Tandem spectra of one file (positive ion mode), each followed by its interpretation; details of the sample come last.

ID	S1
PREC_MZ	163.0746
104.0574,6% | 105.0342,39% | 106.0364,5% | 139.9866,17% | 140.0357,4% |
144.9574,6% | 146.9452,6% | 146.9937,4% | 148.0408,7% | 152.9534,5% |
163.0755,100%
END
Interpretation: Best ion formula, uncertain: C10H11O2+. Eluted at 0.7 min.

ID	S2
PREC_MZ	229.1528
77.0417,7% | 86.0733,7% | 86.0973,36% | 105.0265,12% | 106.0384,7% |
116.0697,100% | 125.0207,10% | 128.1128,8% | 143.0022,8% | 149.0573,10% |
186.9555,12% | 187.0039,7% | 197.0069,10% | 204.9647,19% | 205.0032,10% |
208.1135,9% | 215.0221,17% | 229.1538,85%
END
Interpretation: By mass alone: 116.0697 C5H10NO2+, 86.0973 C5H12N+. Commonly read as 86.0973 (leucine or isoleucine immonium), though other structures fit. Formula: undetermined. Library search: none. Eluted at 0.8 min.

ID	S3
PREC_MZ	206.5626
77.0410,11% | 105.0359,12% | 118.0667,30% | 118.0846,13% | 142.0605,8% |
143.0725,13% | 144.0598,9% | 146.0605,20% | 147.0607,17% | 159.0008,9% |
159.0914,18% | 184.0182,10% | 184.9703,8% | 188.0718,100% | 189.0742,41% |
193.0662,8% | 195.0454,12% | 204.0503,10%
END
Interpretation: Formula: undetermined. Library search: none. Eluted at 1.1 min.

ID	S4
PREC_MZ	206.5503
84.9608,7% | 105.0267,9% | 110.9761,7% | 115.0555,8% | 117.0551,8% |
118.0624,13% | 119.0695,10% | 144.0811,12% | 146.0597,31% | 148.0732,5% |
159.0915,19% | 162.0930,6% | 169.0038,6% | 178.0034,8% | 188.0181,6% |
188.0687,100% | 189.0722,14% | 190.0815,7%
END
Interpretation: Formula: undetermined. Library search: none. Eluted at 1.1 min.

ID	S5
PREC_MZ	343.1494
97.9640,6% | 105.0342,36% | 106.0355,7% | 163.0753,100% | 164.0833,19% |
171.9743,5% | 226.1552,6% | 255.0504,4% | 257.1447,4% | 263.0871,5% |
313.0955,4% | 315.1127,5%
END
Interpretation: Ranked ion formulas (unconfirmed): C15H23N2O7+, score 0.19. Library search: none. Eluted at 1.2 min.

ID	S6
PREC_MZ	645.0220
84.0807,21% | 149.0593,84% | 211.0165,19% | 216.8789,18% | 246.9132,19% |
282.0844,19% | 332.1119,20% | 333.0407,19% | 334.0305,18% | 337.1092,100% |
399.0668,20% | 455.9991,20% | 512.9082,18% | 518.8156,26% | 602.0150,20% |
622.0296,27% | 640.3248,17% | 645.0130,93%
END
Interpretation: Precursor loses HNCO to 602.0150. By mass alone: 84.0807 C5H10N+. Commonly read as 84.0807 (lysine or pipecolate immonium), though other structures fit. Formula: undetermined. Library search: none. Eluted at 1.6 min.

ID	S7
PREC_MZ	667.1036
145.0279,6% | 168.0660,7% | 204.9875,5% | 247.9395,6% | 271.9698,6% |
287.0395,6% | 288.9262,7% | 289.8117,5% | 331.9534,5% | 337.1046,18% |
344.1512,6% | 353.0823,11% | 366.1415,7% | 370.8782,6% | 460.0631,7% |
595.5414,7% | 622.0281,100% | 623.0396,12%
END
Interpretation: By mass alone: 168.0660 C8H10NO3+. Ranked ion formulas (unconfirmed): C20H30N4NaO16P2+, score 0.13. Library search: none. Eluted at 1.8 min.

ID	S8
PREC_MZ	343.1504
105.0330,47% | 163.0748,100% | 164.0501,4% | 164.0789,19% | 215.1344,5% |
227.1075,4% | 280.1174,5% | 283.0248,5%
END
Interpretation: Ranked ion formulas (unconfirmed): C15H23N2O7+, score 0.14. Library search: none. Eluted at 1.9 min.

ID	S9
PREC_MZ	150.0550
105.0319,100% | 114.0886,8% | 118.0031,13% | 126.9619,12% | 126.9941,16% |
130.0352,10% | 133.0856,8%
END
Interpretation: Best ion formula, uncertain: C8H8NO2+. This scan alone may not settle the call. Eluted at 2.1 min.

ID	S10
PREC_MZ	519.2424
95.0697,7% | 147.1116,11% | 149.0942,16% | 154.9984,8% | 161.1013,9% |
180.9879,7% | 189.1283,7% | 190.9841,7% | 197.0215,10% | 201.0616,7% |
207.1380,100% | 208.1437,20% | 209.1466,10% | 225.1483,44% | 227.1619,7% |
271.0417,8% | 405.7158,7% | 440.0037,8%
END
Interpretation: By mass alone: 147.1116 C6H15N2O2+. Formula: undetermined. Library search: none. Eluted at 2.2 min.

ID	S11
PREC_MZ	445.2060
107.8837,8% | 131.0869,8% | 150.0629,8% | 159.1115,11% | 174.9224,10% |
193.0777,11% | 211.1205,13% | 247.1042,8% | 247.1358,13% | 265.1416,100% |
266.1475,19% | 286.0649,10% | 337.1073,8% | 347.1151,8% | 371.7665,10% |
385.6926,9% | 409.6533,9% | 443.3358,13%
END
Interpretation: Ion C21H33O10+, likely [M+H]+ of C21H32O10; structure open. (p = 0.79). Eluted at 2.3 min.
Chance of each structure for C21H32O10 [M+H]+: dihydrophaseic acid 4-O-glucoside, CC(C=CC1(O)C2(C)COC1(C)CC(OC1OC(CO)C(O)C(O)C1O)C2)=CC(=O)O, p=0.34; none of these, p=0.66
Assigned peaks: 265.1416 C15H21O4+

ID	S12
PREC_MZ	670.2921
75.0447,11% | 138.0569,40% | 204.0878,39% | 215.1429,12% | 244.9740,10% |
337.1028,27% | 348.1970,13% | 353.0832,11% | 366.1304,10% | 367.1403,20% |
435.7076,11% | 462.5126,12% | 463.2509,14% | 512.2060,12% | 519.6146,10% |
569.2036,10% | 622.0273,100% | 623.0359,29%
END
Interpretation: By mass alone: 75.0447 C3H7O2+. Formula: undetermined. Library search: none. Eluted at 2.5 min.

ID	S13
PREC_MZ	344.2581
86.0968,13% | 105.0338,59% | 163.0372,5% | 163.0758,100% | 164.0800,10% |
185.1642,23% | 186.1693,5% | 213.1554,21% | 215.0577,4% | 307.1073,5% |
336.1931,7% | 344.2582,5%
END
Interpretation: Best ion formula, uncertain: C22H34NO2+. This scan alone may not settle the call. (p = 0.79). Eluted at 2.7 min.
Assigned peaks: 86.0968 C5H12N+; 105.0338 C7H5O+; 163.0758 C10H11O2+; 344.2582 C22H34NO2+ (precursor)

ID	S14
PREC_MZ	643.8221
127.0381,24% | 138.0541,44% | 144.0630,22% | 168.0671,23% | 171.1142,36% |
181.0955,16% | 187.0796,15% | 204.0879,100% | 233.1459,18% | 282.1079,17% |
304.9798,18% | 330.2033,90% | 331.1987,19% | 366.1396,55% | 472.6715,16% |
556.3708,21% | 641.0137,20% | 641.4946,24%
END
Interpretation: Formula: undetermined. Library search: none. Eluted at 2.8 min.

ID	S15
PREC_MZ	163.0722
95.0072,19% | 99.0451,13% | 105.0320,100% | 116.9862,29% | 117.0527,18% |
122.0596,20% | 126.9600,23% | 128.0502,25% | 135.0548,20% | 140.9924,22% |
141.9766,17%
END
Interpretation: Formula: undetermined. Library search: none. Eluted at 2.9 min.

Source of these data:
Organism or sample type: Homo sapiens
Instrument: impact
Preparation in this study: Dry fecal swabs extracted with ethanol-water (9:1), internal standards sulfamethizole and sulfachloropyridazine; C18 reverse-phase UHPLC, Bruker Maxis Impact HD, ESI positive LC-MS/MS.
Material: feces
Clinical group: healthy
Method: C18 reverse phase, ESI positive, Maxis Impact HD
Time: day 2
Extract: ethanol-water (9:1)
Study: Malawi Legume Study
